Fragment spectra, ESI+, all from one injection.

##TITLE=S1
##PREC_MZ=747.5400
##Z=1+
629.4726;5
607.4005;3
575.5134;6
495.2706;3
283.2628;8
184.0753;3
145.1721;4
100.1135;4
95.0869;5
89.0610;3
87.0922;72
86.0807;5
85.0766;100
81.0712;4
Fragments with one fitting formula: 87.0922 C4H11N2+, 85.0766 C4H9N2+. Observed at 6.1 min.

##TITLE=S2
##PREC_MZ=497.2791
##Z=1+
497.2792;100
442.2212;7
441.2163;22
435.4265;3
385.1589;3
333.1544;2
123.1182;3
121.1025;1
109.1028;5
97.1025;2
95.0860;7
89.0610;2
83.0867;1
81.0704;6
Tentatively bis(2,4-ditert-butylphenyl) hydrogen phosphate, CC(C)(C)c1ccc(OP(=O)(O)Oc2ccc(C(C)(C)C)cc2C(C)(C)C)c(C(C)(C)C)c1 (C28H43O4P, [M+Na]+). Another ion of the same compound would help confirm this. Observed at 6.2 min.
Fragment ions: m/z 497.2792 C28H43NaO4P+ precursor; m/z 441.2163 C24H35NaO4P+ (loss of C4H8); m/z 95.0860 C7H11+; m/z 81.0704 C6H9+

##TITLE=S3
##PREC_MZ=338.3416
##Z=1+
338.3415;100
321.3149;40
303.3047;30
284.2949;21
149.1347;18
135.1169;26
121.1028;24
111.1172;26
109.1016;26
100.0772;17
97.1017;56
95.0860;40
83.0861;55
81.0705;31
Likely formula C22H43NO ([M+H]+, ion C22H44NO+). Likely class: Fatty Acyls. Observed at 6.2 min.
Fragment ions: m/z 338.3415 C22H44NO+ precursor; m/z 321.3149 C22H41O+ (loss of NH3); m/z 303.3047 C22H39+ (loss of H2O + NH3); m/z 284.2949 C18H38NO+ (loss of C4H6); m/z 135.1169 C10H15+; m/z 111.1172 C8H15+; m/z 109.1016 C8H13+; m/z 97.1017 C7H13+; m/z 95.0860 C7H11+; m/z 83.0861 C6H11+; m/z 81.0705 C6H9+

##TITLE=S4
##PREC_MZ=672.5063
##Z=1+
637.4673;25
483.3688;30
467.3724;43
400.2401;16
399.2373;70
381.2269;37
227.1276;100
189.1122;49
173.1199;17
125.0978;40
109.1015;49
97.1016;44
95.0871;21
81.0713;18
Tentative composition C37H70NO9+. Observed at 6.1 min.
Fragment ions: m/z 637.4673 C37H65O8+ (loss of H2O + NH3); m/z 483.3688 C28H51O6+; m/z 467.3724 C28H51O5+; m/z 399.2373 C21H35O7+; m/z 227.1276 C12H19O4+; m/z 189.1122 C9H17O4+; m/z 173.1199 C12H15N+•; m/z 109.1015 C8H13+; m/z 97.1016 C7H13+

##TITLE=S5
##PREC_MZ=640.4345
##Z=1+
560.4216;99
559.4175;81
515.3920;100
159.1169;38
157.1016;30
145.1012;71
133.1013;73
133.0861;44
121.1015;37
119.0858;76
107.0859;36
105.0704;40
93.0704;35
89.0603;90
Tentative composition C42H58NO4+. Observed at 6.1 min.
Fragment ions: m/z 560.4216 C38H56O3+•; m/z 559.4175 C38H55O3+ (loss of C4H3NO); m/z 159.1169 C12H15+; m/z 157.1016 C12H13+; m/z 145.1012 C11H13+; m/z 133.1013 C10H13+; m/z 121.1015 C9H13+; m/z 119.0858 C9H11+; m/z 107.0859 C8H11+; m/z 105.0704 C8H9+; m/z 93.0704 C7H9+

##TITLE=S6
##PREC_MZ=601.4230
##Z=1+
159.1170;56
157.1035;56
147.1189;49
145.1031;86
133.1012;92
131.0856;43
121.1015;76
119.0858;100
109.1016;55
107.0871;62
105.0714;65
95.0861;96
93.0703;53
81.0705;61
Composition C40H57O4+; not identified further. Much of the strong signal is not assigned to this ion. Observed at 6.0 min.

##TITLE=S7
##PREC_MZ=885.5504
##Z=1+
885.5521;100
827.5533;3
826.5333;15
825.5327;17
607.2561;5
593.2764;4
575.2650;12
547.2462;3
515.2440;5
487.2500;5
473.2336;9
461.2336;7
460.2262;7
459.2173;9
Tentative composition C55H73N4O6+. This scan alone may not settle the call. Observed at 6.2 min.
Fragment ions: m/z 885.5521 C55H73N4O6+ precursor; m/z 826.5333 C54H70N2O5+•; m/z 825.5327 C53H69N4O4+ (loss of C2H4O2); m/z 607.2561 C35H35N4O6+; m/z 593.2764 C35H37N4O5+; m/z 575.2650 C35H35N4O4+; m/z 547.2462 C34H33N3O4+•

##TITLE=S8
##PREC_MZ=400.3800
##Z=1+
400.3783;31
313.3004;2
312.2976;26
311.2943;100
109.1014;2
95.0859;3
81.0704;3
Tentatively 2-hydroxyethyl-dimethyl-(2-octadecanoyloxyethyl)azanium, CCCCCCCCCCCCCCCCCC(=O)OCC[N+](C)(C)CCO or a related isomer (C24H50NO3, [M]+). Observed at 6.1 min.
Fragment ions: m/z 400.3783 C24H50NO3+ precursor; m/z 311.2943 C20H39O2+ (loss of C4H11NO)
Possible structures for C24H50NO3 [M]+ (probability): 2-hydroxyethyl-dimethyl-(2-octadecanoyloxyethyl)azanium, CCCCCCCCCCCCCCCCCC(=O)OCC[N+](C)(C)CCO: 0.59; not listed: 0.41

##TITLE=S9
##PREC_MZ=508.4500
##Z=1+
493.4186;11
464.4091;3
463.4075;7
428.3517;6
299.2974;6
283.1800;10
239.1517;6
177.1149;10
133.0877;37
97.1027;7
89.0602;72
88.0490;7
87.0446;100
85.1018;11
Fragments with one fitting formula: 89.0602 C4H9O2+, 87.0446 C4H7O2+, 85.1018 C6H13+. Observed at 6.0 min.

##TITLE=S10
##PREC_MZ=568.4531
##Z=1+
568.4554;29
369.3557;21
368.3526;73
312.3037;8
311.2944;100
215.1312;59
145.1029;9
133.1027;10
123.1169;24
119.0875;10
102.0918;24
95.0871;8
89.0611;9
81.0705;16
Fragments with one fitting formula: 123.1169 C9H15+, 102.0918 C5H12NO+, 81.0705 C6H9+. Observed at 6.3 min.

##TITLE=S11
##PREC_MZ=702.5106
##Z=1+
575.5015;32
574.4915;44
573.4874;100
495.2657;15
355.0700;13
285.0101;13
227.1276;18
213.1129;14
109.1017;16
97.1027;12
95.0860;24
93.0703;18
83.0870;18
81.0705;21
Tentative composition C38H73NO8P+. Observed at 6.1 min.
Fragment ions: m/z 573.4874 C37H65O4+; m/z 227.1276 C12H19O4+; m/z 213.1129 C11H17O4+; m/z 109.1017 C8H13+; m/z 95.0860 C7H11+; m/z 93.0703 C7H9+; m/z 81.0705 C6H9+
Possible structures for C38H69O8P [M+NH4]+ (probability): CCC=CCC=CCC=CCCCCCCCC(=O)OC(COC(=O)CCCCCCCCCCCCCCC)COP(=O)(O)OC: 0.13; not listed: 0.87

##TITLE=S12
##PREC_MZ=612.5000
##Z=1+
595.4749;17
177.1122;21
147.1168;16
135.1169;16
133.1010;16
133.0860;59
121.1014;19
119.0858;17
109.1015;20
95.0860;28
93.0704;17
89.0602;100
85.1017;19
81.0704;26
Mass differences fit NH3 to 595.4749. Fragments with one fitting formula: 147.1168 C11H15+, 135.1169 C10H15+, 133.1010 C10H13+, 133.0860 C6H13O3+, 121.1014 C9H13+, 119.0858 C9H11+, 109.1015 C8H13+, 95.0860 C7H11+, 93.0704 C7H9+, 89.0602 C4H9O2+, 85.1017 C6H13+, 81.0704 C6H9+. Observed at 6.0 min.

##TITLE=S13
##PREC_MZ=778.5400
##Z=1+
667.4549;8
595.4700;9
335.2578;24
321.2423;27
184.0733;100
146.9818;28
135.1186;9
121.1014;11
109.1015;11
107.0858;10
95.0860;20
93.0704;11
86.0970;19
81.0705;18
Tentative composition C42H78NNaO8P+. This scan alone may not settle the call. Observed at 6.1 min.
Fragment ions: m/z 321.2423 C20H33O3+; m/z 146.9818 C2H5NaO4P+; m/z 121.1014 C9H13+; m/z 109.1015 C8H13+; m/z 107.0858 C8H11+; m/z 95.0860 C7H11+; m/z 93.0704 C7H9+; m/z 86.0970 C5H12N+; m/z 81.0705 C6H9+

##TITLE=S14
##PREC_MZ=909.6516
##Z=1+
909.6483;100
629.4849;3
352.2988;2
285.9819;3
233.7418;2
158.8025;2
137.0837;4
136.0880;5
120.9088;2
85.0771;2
Tentative composition C46H94NaO15+. Another ion of the same compound would help confirm this. Observed at 6.2 min.

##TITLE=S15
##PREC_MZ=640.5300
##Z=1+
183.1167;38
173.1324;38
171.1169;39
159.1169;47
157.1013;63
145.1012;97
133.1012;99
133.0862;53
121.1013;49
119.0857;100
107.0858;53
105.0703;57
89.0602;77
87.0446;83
Tentative composition C41H70NO4+. Observed at 6.0 min.
Fragment ions: m/z 183.1167 C14H15+; m/z 173.1324 C13H17+; m/z 171.1169 C13H15+; m/z 159.1169 C12H15+; m/z 157.1013 C12H13+; m/z 145.1012 C11H13+; m/z 133.1012 C10H13+; m/z 121.1013 C9H13+; m/z 119.0857 C9H11+; m/z 107.0858 C8H11+; m/z 105.0703 C8H9+; m/z 87.0446 C4H7O2+

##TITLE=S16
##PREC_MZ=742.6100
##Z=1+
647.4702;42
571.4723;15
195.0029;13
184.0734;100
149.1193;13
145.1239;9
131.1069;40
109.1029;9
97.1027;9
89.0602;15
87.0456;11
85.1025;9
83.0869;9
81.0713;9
Fragments with one fitting formula: 131.1069 C7H15O2+, 89.0602 C4H9O2+. Observed at 6.1 min.

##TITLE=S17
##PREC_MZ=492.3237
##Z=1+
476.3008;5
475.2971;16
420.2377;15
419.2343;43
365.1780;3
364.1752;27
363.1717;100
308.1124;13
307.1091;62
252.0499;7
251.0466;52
Tentatively bis(2,4-ditert-butylphenyl) hydrogen phosphate, CC(C)(C)c1ccc(OP(=O)(O)Oc2ccc(C(C)(C)C)cc2C(C)(C)C)c(C(C)(C)C)c1 (C28H43O4P, [M+NH4]+). Likely class: Organic phosphoric acids and derivatives. Observed at 6.1 min.
Fragment ions: m/z 475.2971 C28H44O4P+ (loss of NH3); m/z 419.2343 C24H36O4P+ (loss of C4H11N); m/z 363.1717 C20H28O4P+; m/z 307.1091 C16H20O4P+; m/z 251.0466 C12H12O4P+
Possible structures for C28H43O4P [M+NH4]+ (probability): bis(2,4-ditert-butylphenyl) hydrogen phosphate, CC(C)(C)c1ccc(OP(=O)(O)Oc2ccc(C(C)(C)C)cc2C(C)(C)C)c(C(C)(C)C)c1: 0.64; bis(2,6-ditert-butylphenyl) hydrogen phosphate, CC(C)(C)c1cccc(C(C)(C)C)c1OP(=O)(O)Oc1c(C(C)(C)C)cccc1C(C)(C)C: 0.04; bis(3,5-ditert-butylphenyl) hydrogen phosphate, CC(C)(C)c1cc(OP(=O)(O)Oc2cc(C(C)(C)C)cc(C(C)(C)C)c2)cc(C(C)(C)C)c1: 0.03; not listed: 0.29

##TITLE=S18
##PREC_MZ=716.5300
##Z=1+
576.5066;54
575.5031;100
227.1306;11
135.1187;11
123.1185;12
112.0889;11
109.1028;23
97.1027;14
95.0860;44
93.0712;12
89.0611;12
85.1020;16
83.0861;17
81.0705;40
Tentative composition C39H74NO10+. Observed at 6.1 min.
Fragment ions: m/z 575.5031 C37H67O4+; m/z 227.1306 C15H17NO+•; m/z 95.0860 C7H11+; m/z 85.1020 C6H13+; m/z 83.0861 C6H11+; m/z 81.0705 C6H9+

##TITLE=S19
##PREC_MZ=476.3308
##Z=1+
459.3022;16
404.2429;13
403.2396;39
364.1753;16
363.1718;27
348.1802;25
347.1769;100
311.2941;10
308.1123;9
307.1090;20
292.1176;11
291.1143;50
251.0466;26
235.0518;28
Tentative composition C28H47NO3P+. Observed at 6.1 min.
Fragment ions: m/z 459.3022 C28H44O3P+ (loss of NH3); m/z 403.2396 C24H36O3P+ (loss of C4H11N); m/z 347.1769 C20H28O3P+; m/z 291.1143 C16H20O3P+; m/z 235.0518 C12H12O3P+
Possible structures for C28H43O3P [M+NH4]+ (probability): bis(2,4-ditert-butylphenyl) hydrogen phosphite, CC(C)(C)c1ccc(OP(O)Oc2ccc(C(C)(C)C)cc2C(C)(C)C)c(C(C)(C)C)c1: 0.45; bis(2,6-ditert-butylphenyl) hydrogen phosphite, CC(C)(C)c1cccc(C(C)(C)C)c1OP(O)Oc1c(C(C)(C)C)cccc1C(C)(C)C: 0.07; not listed: 0.48

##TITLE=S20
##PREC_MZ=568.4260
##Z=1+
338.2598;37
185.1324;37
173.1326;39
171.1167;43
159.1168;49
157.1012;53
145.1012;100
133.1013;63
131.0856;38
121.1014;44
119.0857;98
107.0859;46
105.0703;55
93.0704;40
Formula candidates: C38H54N3O+ (100% of fragment height). Fragments with one fitting formula: 173.1326 C13H17+, 171.1167 C13H15+, 159.1168 C12H15+, 157.1012 C12H13+, 145.1012 C11H13+, 133.1013 C10H13+, 131.0856 C10H11+, 121.1014 C9H13+, 119.0857 C9H11+, 107.0859 C8H11+, 105.0703 C8H9+, 93.0704 C7H9+. Observed at 6.0 min.

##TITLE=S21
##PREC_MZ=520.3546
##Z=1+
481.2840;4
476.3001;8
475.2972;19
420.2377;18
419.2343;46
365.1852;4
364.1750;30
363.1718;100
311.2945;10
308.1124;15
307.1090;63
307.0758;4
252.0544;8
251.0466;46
Tentatively bis(2,4-ditert-butylphenyl) ethyl phosphate, CCOP(=O)(Oc1ccc(C(C)(C)C)cc1C(C)(C)C)Oc1ccc(C(C)(C)C)cc1C(C)(C)C (C30H47O4P, [M+NH4]+). Observed at 6.1 min.
Fragment ions: m/z 475.2972 C28H44O4P+ (loss of C2H7N); m/z 419.2343 C24H36O4P+; m/z 363.1718 C20H28O4P+; m/z 307.1090 C16H20O4P+; m/z 251.0466 C12H12O4P+
Possible structures for C30H47O4P [M+NH4]+ (probability): bis(2,4-ditert-butylphenyl) ethyl phosphate, CCOP(=O)(Oc1ccc(C(C)(C)C)cc1C(C)(C)C)Oc1ccc(C(C)(C)C)cc1C(C)(C)C: 0.67; not listed: 0.33

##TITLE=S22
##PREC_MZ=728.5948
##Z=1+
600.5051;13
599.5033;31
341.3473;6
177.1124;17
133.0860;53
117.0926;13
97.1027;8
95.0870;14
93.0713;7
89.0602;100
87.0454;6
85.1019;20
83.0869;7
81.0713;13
Fragments with one fitting formula: 133.0860 C6H13O3+, 89.0602 C4H9O2+, 85.1019 C6H13+. Observed at 6.3 min.

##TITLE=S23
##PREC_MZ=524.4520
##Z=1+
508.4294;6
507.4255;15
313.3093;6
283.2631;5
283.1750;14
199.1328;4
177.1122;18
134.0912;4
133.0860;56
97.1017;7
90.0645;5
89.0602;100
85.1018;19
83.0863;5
Tentatively CCCCCCCCCCCCCCCCOCCOCCOCCOCCOCCOCCO or a related isomer (C28H58O7, [M+NH4]+). Likely class: Organooxygen compounds. Observed at 6.0 min.
Fragment ions: m/z 507.4255 C28H59O7+ (loss of NH3); m/z 283.2631 C18H35O2+; m/z 283.1750 C12H27O7+; m/z 97.1017 C7H13+; m/z 85.1018 C6H13+; m/z 83.0863 C6H11+
Possible structures for C28H58O7 [M+NH4]+ (probability): CCCCCCCCCCCCCCCCOCCOCCOCCOCCOCCOCCO: 0.57; not listed: 0.43

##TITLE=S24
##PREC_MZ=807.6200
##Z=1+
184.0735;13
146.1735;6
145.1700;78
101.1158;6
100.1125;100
Fragments with one fitting formula: 145.1700 C8H21N2+, 100.1125 C6H14N+. Observed at 6.0 min.

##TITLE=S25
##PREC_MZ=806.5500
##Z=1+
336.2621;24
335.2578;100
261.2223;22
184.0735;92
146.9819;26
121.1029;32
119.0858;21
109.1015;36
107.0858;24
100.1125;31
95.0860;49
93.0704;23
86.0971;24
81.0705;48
Fragments with one fitting formula: 119.0858 C9H11+, 109.1015 C8H13+, 107.0858 C8H11+, 100.1125 C6H14N+, 95.0860 C7H11+, 93.0704 C7H9+, 86.0971 C5H12N+, 81.0705 C6H9+. Observed at 6.2 min.

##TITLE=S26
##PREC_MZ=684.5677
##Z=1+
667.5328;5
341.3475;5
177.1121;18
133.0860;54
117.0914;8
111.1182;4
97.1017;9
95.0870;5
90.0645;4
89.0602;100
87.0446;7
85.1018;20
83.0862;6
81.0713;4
Fragments with one fitting formula: 133.0860 C6H13O3+, 117.0914 C6H13O2+, 97.1017 C7H13+, 89.0602 C4H9O2+, 87.0446 C4H7O2+, 85.1018 C6H13+, 83.0862 C6H11+. Observed at 6.3 min.

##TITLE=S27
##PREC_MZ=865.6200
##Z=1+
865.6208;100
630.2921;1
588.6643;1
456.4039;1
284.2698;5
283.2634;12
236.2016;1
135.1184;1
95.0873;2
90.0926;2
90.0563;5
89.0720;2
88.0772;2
Composition C44H90NaO14+; not identified further. Another ion of the same compound would help confirm this. Observed at 6.3 min.

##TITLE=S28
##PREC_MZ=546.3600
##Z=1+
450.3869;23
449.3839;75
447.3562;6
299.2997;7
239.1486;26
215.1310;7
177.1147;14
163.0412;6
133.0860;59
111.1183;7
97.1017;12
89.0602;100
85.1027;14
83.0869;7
Fragments with one fitting formula: 133.0860 C6H13O3+, 97.1017 C7H13+, 89.0602 C4H9O2+. Observed at 6.1 min.

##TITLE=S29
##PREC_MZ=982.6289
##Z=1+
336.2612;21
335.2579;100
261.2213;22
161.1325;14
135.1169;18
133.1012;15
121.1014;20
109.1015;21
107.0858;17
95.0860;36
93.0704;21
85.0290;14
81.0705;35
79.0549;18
Fragments with one fitting formula: 161.1325 C12H17+, 135.1169 C10H15+, 133.1012 C10H13+, 121.1014 C9H13+, 109.1015 C8H13+, 107.0858 C8H11+, 95.0860 C7H11+, 93.0704 C7H9+, 85.0290 C4H5O2+, 81.0705 C6H9+, 79.0549 C6H7+. Observed at 6.1 min.

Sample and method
Source: Zea mays
MS platform: Q-Exactive
Run details: health: infected; method: Q-Exactive LC-MS/MS
Project: 3D-Maize I
Keywords: Maize, Metabolomics, LC-MS/MS
